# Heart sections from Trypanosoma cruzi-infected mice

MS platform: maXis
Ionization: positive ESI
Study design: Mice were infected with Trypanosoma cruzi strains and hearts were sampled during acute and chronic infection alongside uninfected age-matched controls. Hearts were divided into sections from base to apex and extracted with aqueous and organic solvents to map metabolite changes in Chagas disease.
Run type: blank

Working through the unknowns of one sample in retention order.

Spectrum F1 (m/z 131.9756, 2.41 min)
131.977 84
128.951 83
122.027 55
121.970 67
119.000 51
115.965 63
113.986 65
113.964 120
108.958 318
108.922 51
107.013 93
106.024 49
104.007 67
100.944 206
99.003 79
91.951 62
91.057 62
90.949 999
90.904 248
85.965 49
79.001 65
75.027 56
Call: Likely inorganic or metal-containing ion.

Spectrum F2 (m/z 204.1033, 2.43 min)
204.103 541 precursor
177.112 57
176.108 999 C11H14NO+ loss of CO
175.100 26
148.076 131 C9H10NO+ loss of C3H4O
Call: Best ion formula, uncertain: C12H14NO2+.
Ranked candidates for C12H13NO2 [M+H]+: 1-ethyl-5-hydroxy-2-methylindole-3-carbaldehyde, CCn1c(C)c(C=O)c2cc(O)ccc21 0.30; none of these 0.70

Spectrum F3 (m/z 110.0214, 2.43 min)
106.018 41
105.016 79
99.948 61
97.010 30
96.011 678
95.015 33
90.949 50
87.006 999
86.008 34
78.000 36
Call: Likely magnesium adduct ion: MgC2H4N3O+. This scan alone may not settle the call.

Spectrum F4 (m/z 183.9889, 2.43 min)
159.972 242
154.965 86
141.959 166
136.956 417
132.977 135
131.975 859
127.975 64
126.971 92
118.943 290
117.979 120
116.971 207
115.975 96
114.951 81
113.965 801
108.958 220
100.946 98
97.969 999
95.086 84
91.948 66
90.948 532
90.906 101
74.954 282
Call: Likely inorganic or metal-containing ion.

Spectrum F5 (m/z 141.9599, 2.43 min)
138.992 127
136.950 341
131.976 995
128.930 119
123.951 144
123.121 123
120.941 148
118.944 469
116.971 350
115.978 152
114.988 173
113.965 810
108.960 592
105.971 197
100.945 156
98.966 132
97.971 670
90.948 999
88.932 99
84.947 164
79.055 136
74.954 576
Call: Likely inorganic or metal-containing ion.

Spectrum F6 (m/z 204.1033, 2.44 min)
204.103 365 precursor
177.109 70
176.108 999 C11H14NO+ loss of CO
175.098 25
174.095 24
148.077 149 C9H10NO+ loss of C3H4O
103.054 21
77.006 27
Call: Best ion formula, uncertain: C12H14NO2+.
Ranked candidates for C12H13NO2 [M+H]+: 1-ethyl-5-hydroxy-2-methylindole-3-carbaldehyde, CCn1c(C)c(C=O)c2cc(O)ccc21 0.30; none of these 0.70

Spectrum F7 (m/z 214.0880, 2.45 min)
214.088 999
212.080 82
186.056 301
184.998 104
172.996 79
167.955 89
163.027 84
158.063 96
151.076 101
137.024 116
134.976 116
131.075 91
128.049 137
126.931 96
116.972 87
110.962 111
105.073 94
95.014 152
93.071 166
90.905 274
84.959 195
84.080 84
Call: Neutral losses: C2H4 to 186.056. Formula: undetermined. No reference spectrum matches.

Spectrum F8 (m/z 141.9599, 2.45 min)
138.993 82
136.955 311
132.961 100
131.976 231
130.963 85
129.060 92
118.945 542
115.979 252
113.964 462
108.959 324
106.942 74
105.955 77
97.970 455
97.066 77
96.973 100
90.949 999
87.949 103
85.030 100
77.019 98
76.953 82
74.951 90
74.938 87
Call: Likely inorganic or metal-containing ion.

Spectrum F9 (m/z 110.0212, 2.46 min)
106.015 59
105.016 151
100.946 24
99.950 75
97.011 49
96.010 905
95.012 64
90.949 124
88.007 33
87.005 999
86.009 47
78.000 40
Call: Likely magnesium adduct ion: MgC2H4N3O+. This scan alone may not settle the call.

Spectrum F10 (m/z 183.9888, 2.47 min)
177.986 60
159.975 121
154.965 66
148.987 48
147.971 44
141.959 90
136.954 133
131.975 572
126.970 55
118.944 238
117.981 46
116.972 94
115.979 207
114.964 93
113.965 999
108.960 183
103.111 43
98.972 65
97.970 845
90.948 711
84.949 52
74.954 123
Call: Likely inorganic or metal-containing ion.

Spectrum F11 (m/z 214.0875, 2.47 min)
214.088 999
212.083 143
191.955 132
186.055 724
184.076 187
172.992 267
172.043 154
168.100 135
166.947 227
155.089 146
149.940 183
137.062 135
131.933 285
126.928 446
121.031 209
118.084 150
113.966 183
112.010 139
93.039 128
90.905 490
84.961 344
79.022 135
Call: Neutral losses: C2H4 to 186.055, CH2O to 184.076. Formula: undetermined. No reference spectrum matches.

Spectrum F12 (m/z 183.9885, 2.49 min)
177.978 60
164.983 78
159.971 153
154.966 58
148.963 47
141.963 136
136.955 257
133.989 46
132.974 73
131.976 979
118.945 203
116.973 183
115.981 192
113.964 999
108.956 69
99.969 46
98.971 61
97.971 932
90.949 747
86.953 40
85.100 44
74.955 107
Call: Likely inorganic or metal-containing ion.

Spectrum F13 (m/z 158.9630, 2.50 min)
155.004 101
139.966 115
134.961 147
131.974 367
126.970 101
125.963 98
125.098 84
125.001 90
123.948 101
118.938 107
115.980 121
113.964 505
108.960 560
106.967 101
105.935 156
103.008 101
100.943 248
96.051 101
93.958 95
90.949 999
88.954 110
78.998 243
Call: Likely inorganic or metal-containing ion. This scan alone may not settle the call.

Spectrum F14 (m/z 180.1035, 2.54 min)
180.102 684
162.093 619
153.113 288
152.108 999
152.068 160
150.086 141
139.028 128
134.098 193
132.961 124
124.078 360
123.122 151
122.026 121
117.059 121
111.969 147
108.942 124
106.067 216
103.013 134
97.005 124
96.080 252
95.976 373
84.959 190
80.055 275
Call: Best ion formula, uncertain: C10H14NO2+. Some main peaks are unassigned, so the spectrum may be mixed.

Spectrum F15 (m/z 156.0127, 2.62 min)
149.978 58
146.971 64
137.034 63
133.979 71
131.976 125
124.048 64
121.098 58
115.961 66
113.966 70
111.043 71
110.060 181
108.958 95
108.045 845 C6H6NO+ loss of OS
97.974 68
92.050 999 C6H6N+ (*c1ccc(N)cc1)
90.949 315
90.925 63
83.048 61
82.039 56
81.053 58
80.050 434 C5H6N+ loss of CO2S
79.056 68
Call: Likely Sulfanilic acid, Nc1ccc(S(=O)(=O)O)cc1 (C6H7NO3S, [M+H-H2O]+). This scan alone may not settle the call.
Ranked candidates for C6H7NO3S [M+H-H2O]+: Sulfanilic acid, Nc1ccc(S(=O)(=O)O)cc1 0.72; Aniline-2-sulfonic acid, Nc1ccccc1S(=O)(=O)O 0.03; none of these 0.25

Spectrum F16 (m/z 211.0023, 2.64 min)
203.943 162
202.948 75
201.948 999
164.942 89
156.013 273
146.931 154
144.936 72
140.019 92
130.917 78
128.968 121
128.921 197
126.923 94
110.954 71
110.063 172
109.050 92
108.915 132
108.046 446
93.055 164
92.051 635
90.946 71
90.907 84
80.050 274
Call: Likely inorganic or metal-containing ion.

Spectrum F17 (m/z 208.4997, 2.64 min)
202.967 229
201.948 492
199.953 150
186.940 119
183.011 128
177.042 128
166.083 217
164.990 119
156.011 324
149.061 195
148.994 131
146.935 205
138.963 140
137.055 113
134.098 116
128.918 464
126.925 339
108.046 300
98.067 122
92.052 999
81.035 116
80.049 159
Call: Formula: undetermined. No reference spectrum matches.

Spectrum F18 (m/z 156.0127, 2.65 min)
142.955 64
136.900 57
132.957 74
131.972 86
123.946 72
113.964 200 C3NO2S+ loss of C3H6
111.079 79
110.057 175
109.101 91
108.960 136
108.046 451 C6H6NO+ loss of OS
107.976 89
95.010 96
92.947 81
92.051 999 C6H6N+ (*c1ccc(N)cc1)
90.948 150
83.048 76
80.051 368 C5H6N+ loss of CO2S
77.002 104
Call: Likely Sulfanilic acid, Nc1ccc(S(=O)(=O)O)cc1 (C6H7NO3S, [M+H-H2O]+).
Ranked candidates for C6H7NO3S [M+H-H2O]+: Sulfanilic acid, Nc1ccc(S(=O)(=O)O)cc1 0.72; Aniline-2-sulfonic acid, Nc1ccccc1S(=O)(=O)O 0.04; none of these 0.24

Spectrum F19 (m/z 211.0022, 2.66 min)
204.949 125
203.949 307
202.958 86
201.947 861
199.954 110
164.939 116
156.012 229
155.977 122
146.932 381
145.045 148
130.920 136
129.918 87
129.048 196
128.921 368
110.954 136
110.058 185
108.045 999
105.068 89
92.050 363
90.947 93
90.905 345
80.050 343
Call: Likely inorganic or metal-containing ion. This scan alone may not settle the call.

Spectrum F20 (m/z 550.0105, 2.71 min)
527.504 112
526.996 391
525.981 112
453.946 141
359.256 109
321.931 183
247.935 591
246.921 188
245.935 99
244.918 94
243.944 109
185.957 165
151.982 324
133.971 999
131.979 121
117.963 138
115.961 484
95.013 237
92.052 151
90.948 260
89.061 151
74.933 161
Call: Formula: undetermined. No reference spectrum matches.

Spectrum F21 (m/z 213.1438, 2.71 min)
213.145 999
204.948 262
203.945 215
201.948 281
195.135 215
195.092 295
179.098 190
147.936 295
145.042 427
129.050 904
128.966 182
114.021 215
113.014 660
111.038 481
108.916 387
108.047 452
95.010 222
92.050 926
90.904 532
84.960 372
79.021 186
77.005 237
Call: Formula: undetermined. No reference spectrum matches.

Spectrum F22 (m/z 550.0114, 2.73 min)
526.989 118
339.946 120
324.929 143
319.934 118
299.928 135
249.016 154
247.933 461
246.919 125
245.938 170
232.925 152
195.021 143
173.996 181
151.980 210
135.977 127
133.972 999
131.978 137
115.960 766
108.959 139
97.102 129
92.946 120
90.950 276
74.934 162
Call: Ranked ion formulas (unconfirmed): C22H18NO10P2S+ (score 0.38, explains 88%). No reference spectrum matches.
